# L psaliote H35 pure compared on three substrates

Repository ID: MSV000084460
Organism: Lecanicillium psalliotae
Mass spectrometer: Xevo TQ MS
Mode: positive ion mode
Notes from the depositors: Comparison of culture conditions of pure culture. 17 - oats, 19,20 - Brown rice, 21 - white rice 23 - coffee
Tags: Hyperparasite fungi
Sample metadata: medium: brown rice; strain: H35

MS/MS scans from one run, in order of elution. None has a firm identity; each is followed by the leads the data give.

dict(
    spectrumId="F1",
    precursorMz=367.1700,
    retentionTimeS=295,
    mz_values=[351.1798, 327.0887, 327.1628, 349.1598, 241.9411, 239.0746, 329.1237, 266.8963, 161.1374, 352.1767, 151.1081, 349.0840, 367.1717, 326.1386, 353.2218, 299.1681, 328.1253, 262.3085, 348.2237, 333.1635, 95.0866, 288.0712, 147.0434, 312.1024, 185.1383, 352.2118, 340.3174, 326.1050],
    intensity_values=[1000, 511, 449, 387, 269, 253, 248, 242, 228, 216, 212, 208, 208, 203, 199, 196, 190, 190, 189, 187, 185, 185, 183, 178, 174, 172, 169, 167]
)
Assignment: Precursor loses H2O to 349.1598. Small ions: 151.1081 C5H15N2O3+.

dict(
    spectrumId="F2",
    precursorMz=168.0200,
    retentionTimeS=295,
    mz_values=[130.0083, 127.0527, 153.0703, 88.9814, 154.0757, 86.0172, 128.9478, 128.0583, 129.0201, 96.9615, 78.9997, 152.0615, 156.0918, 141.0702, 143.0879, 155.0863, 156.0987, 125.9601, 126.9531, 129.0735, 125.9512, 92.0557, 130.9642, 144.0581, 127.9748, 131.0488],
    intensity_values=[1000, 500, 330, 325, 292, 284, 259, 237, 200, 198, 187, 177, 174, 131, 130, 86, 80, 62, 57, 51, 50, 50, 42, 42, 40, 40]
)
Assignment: Not annotated.

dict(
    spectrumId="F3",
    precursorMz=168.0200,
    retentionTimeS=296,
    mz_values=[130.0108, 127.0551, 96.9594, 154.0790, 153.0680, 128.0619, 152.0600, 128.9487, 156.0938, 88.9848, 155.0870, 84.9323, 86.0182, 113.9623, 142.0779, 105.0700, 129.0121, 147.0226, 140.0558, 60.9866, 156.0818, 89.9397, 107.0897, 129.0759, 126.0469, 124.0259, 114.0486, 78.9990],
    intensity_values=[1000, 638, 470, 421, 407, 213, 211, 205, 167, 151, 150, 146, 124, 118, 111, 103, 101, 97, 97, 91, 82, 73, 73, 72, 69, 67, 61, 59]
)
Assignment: No annotation.

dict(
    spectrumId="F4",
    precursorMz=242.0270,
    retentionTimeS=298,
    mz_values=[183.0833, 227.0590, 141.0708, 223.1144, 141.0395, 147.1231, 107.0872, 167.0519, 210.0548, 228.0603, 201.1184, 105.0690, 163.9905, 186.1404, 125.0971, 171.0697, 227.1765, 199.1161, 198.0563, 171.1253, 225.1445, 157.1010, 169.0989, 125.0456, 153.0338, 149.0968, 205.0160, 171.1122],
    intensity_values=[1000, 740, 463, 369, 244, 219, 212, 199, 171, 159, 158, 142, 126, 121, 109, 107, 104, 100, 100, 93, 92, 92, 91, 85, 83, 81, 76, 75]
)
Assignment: No confident match or formula.

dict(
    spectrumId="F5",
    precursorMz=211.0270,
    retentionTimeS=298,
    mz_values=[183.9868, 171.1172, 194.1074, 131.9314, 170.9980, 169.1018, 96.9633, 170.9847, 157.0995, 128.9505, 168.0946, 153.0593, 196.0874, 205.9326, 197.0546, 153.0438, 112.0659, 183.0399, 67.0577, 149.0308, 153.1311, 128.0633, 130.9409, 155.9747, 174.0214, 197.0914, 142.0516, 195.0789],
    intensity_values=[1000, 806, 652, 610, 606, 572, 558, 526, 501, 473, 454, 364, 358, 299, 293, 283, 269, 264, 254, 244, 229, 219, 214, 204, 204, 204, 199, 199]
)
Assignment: Unknown.

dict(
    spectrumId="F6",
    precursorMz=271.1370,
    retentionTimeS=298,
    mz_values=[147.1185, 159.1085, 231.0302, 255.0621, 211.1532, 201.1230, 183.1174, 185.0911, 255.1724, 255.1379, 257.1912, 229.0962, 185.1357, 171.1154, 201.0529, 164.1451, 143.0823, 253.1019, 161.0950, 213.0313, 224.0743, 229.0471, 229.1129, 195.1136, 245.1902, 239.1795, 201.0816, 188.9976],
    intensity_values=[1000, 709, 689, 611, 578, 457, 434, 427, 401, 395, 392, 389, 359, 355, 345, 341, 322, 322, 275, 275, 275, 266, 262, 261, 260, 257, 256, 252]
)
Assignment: Best ion formula, uncertain: C14H23O3S+. A better scan would help confirm this.

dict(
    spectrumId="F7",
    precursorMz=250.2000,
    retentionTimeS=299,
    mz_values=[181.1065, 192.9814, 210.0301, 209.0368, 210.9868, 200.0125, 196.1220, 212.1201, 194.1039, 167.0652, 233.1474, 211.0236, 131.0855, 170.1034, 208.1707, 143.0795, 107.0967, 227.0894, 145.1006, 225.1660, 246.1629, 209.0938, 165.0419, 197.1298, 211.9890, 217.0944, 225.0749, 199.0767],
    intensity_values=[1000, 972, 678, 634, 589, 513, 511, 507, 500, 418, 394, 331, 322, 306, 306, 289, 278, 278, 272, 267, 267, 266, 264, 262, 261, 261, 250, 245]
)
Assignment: No annotation.

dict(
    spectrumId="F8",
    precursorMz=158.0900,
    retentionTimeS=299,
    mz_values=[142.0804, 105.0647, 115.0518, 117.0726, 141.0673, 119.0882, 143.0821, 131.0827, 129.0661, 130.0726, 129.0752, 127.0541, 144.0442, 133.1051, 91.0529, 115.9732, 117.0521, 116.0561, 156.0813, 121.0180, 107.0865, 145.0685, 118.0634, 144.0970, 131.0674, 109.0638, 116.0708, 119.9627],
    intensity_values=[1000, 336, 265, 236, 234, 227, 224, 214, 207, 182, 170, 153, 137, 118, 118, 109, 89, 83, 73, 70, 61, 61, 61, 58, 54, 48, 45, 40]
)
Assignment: Unknown.

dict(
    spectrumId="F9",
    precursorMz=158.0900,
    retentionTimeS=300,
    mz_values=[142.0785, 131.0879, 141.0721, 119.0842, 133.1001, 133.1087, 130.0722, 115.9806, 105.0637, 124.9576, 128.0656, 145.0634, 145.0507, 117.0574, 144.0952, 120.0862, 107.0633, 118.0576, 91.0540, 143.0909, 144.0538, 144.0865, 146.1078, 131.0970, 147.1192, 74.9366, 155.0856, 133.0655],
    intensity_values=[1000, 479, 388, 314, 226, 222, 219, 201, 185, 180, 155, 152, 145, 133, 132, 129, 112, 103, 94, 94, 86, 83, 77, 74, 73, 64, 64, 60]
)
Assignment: No confident match or formula.

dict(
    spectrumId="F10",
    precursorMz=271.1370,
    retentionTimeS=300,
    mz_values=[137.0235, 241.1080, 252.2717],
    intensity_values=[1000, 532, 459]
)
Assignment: Best ion formula, uncertain: C14H23O3S+. A better scan would help confirm this.
Peak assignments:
- 137.0235 C7H5O3+

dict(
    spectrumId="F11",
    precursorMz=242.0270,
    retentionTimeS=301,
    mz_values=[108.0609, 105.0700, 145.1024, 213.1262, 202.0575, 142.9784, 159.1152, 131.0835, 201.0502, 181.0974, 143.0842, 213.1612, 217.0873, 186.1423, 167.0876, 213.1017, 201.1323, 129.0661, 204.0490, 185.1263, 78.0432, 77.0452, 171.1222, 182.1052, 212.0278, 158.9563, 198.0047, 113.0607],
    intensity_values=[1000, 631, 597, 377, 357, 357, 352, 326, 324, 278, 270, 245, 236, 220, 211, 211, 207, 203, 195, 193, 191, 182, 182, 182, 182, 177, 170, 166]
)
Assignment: No annotation.

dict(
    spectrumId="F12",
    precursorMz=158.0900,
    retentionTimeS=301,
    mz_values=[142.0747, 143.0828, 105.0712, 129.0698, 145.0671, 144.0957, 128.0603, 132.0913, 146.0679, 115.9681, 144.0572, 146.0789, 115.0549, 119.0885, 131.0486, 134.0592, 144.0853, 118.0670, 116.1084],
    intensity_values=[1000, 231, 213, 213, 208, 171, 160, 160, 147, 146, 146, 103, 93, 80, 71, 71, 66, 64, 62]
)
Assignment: Not annotated.

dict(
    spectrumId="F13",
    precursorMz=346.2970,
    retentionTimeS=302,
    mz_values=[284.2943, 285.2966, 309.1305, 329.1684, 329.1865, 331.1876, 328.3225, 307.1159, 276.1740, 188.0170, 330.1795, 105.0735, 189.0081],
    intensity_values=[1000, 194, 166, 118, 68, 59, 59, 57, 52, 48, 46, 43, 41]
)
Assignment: Best ion formula, uncertain: C19H40NO4+. A better scan would help confirm this.
Peak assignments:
- 284.2943 C18H38NO+

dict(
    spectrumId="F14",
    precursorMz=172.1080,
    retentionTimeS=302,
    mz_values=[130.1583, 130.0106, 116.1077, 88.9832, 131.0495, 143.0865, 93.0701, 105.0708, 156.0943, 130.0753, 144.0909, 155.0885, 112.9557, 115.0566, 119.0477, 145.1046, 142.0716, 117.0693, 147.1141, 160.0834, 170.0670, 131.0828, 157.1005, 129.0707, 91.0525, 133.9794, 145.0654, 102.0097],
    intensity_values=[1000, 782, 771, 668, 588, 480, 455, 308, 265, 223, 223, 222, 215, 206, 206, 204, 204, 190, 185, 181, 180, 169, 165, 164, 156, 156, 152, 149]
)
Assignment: Small ions: 116.1077 C6H14NO+, 93.0701 C7H9+.

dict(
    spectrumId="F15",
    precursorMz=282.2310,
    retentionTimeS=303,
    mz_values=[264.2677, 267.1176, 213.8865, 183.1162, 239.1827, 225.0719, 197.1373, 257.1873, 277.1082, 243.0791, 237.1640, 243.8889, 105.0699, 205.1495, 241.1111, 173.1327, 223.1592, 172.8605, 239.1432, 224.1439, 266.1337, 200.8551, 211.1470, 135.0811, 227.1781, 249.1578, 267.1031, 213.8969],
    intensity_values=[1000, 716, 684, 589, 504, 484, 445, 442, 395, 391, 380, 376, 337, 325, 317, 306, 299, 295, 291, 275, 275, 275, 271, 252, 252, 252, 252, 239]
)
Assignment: Unknown.
